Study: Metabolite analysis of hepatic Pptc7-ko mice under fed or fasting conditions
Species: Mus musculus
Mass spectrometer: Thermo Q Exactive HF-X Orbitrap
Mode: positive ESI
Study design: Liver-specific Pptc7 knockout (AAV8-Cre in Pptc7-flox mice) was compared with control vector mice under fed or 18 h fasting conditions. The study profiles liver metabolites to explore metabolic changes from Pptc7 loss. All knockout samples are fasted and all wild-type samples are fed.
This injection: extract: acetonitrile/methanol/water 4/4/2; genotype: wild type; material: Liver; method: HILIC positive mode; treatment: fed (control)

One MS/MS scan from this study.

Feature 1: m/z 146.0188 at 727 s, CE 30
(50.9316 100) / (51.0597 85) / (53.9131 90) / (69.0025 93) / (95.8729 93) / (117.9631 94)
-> Reads as inorganic or metal-containing ion.
